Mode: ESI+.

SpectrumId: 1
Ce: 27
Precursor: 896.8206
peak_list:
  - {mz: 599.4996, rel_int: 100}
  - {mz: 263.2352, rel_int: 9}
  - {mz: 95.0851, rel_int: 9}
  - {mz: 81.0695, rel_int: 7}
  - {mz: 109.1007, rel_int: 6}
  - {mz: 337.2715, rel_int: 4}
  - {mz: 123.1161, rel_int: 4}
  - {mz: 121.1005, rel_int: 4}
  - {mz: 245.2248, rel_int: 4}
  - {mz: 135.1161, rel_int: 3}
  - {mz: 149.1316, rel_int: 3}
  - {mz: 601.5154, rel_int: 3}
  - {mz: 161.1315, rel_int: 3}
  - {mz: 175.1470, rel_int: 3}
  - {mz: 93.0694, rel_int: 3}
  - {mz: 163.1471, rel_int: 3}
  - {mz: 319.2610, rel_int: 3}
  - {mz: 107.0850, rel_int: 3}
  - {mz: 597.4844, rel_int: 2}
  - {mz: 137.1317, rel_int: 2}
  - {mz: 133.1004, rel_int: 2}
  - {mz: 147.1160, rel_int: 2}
Tentative composition C55H108NO7+. What was isolated is the M+2 isotope of that ion. The spectrum may be mixed. RT = 874 s

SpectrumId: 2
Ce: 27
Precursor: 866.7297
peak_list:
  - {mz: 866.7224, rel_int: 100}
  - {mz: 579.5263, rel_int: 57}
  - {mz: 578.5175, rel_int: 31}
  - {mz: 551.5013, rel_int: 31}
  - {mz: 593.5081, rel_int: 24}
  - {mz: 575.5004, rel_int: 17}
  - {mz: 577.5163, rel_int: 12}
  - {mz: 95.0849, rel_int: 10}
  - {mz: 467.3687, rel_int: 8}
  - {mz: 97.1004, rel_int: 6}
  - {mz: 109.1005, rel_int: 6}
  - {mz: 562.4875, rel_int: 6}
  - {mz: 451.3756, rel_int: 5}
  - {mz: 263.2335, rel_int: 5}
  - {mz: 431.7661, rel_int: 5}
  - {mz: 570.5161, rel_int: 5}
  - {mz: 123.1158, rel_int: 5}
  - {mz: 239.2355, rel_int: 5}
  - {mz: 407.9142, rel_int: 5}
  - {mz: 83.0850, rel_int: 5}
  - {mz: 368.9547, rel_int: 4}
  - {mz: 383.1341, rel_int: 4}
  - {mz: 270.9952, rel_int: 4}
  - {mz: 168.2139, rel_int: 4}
Tentative composition C54H98NaO6+. What was isolated is the M+1 isotope of that ion. Confidence 0.74. RT = 888 s

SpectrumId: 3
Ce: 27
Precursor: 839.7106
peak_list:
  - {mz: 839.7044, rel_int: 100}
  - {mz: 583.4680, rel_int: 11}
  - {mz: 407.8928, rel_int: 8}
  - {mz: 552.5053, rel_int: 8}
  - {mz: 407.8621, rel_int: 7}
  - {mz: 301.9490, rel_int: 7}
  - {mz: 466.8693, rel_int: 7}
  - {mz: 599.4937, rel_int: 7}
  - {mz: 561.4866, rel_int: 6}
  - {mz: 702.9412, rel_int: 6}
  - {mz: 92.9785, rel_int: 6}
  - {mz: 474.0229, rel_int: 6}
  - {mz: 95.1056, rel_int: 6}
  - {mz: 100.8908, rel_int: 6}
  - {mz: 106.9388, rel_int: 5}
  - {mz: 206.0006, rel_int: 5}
Ion formula C52H96NaO6+; adduct and structure open. This ion alone may not settle the call. RT = 888 s

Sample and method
Species: Helicoverpa armigera
MS platform: Thermo Fusion Tribrid Orbitrap
Study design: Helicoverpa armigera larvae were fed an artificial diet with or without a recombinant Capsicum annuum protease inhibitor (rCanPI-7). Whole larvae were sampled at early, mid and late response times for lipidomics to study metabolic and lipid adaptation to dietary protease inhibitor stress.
Sample metadata: method: positive mode; medium: artificial diet; treatment: artificial diet (control); material: whole larvae; time: late response (48 h)
Study: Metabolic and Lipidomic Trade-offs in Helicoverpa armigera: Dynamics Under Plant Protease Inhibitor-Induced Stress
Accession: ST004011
